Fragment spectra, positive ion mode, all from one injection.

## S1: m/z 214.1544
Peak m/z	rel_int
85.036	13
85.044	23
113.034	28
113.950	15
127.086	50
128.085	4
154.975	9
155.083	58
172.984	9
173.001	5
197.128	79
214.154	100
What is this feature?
Ion C10H20N3O2+, likely [M+H]+ of C10H19N3O2; structure open. A better scan would help confirm this. (p = 0.75). Retention time: 3.7 min.
Fragment ions: m/z 113.034 C4H5N2O2+ | m/z 127.086 C6H11N2O+ | m/z 197.128 C10H17N2O2+ | m/z 214.154 C10H20N3O2+ precursor

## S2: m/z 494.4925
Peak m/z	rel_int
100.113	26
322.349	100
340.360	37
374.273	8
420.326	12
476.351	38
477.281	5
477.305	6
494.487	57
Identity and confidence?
Tentative composition C32H64NO2+. A better scan would help confirm this. (p = 0.77). Retention time: 3.7 min.
Fragment ions: m/z 100.113 C6H14N+ | m/z 322.349 C22H44N+

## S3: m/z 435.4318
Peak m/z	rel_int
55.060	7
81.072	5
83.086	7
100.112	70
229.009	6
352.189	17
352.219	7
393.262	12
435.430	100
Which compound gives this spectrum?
Tentative composition C28H55N2O+. A better scan would help confirm this. (p = 0.70). Retention time: 3.8 min.
Fragment ions: m/z 83.086 C6H11+ | m/z 100.112 C6H14N+ | m/z 435.430 C28H55N2O+ precursor

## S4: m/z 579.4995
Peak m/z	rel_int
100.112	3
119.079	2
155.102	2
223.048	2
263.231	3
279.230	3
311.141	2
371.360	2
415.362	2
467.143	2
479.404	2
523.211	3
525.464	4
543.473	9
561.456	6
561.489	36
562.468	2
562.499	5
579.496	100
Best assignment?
Tentative composition C36H67O5+. (p = 0.80). Retention time: 3.8 min.
Fragment ions: m/z 279.230 C18H31O2+ | m/z 525.464 C36H61O2+ | m/z 561.489 C36H65O4+ | m/z 562.499 C36H66O4+• | m/z 579.496 C36H67O5+ precursor
Structure candidates for C36H66O5 [M+H]+, most likely first: CCCCCCC(O)CC=CCCCCCCCC(=O)OC(=O)CCCCCCCC=CCC(O)CCCCCC 5% | other 95%

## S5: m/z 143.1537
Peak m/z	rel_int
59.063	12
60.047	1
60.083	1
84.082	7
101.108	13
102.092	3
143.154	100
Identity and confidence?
Ion C8H19N2+, likely [M+H]+ of C8H18N2; structure open. Retention time: 3.8 min.

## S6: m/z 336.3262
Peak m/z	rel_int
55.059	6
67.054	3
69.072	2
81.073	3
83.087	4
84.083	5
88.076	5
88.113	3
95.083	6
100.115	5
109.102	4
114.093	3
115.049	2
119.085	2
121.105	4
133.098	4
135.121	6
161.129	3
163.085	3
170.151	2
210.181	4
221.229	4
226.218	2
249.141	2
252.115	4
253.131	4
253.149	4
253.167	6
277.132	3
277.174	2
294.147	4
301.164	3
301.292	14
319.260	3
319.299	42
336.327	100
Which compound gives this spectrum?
Tentative composition C22H42NO+. Retention time: 3.8 min.

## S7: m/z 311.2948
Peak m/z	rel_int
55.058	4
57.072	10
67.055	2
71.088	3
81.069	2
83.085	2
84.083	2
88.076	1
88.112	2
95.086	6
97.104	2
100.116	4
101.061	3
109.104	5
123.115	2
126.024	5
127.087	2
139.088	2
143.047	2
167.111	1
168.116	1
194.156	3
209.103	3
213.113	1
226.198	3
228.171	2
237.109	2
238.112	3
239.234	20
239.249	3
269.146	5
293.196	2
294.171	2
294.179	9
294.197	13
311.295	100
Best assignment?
Tentative composition C20H39O2+. Retention time: 3.8 min.

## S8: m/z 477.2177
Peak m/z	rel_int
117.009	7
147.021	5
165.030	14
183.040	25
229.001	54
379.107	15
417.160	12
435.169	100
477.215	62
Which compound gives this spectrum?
Tentative composition C22H39O7P2+. Class: Benzene and substituted derivatives. (p = 0.74). Retention time: 3.9 min.
Fragment ions: m/z 147.021 C5H8O3P+ | m/z 165.030 C5H10O4P+ | m/z 379.107 C15H25O7P2+ | m/z 417.160 C19H31O6P2+ | m/z 435.169 C19H33O7P2+ | m/z 477.215 C22H39O7P2+ precursor

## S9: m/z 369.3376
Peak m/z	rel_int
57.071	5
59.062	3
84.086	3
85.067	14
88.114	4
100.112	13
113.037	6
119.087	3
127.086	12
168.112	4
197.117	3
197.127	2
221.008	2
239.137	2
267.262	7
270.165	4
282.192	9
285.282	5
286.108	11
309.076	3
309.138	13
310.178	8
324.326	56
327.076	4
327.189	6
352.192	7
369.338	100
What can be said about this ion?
Tentative composition C23H45O3+. A better scan would help confirm this. Retention time: 3.9 min.

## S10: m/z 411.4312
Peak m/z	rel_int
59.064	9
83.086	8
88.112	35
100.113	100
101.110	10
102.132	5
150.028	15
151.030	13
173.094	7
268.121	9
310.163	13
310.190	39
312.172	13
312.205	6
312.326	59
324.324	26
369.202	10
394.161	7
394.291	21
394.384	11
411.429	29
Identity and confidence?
The ion is C26H55N2O+. A better scan would help confirm this. (p = 0.92). Retention time: 3.9 min.
Fragment ions: m/z 83.086 C6H11+ | m/z 88.112 C5H14N+ | m/z 100.113 C6H14N+ | m/z 312.326 C20H42NO+ | m/z 411.429 C26H55N2O+ precursor

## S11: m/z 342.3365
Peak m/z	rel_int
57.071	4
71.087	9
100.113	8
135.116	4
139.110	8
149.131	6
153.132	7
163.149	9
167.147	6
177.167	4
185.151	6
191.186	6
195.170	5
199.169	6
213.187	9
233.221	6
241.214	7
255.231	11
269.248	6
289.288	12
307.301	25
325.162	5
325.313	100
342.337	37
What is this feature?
The ion is C21H44NO2+. A better scan would help confirm this. Retention time: 4.0 min.

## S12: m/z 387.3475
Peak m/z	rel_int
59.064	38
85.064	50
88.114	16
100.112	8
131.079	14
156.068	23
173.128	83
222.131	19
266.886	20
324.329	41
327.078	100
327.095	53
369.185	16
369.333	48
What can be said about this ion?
The ion is C23H47O4+. A better scan would help confirm this. Retention time: 4.0 min.

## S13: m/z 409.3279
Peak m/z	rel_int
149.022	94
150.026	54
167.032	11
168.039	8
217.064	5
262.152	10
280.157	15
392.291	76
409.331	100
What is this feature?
The ion is C23H46NaO4+. Another ion of the same compound would help confirm this. Retention time: 4.0 min.

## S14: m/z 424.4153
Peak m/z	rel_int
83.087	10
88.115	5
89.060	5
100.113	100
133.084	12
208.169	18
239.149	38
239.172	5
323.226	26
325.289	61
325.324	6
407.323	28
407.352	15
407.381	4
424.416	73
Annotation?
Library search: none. No confident formula. Small ions: 100.113 C6H14N+, 83.087 C6H11+. Retention time: 4.0 min.

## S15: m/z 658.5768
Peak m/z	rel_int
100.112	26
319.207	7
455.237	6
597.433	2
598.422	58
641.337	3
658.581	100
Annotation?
Tentative composition C42H76NO4+. A better scan would help confirm this. Retention time: 4.0 min.

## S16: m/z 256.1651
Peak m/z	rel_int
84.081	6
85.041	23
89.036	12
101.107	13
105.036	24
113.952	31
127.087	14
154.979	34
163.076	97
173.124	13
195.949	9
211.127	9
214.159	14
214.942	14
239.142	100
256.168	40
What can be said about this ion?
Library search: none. No confident formula. Small ions: 101.107 C5H13N2+, 84.081 C5H10N+. Retention time: 4.0 min.

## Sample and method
Run type: pooled QC
Method: reversed-phase LC-MS, positive mode, QTOF
Dataset: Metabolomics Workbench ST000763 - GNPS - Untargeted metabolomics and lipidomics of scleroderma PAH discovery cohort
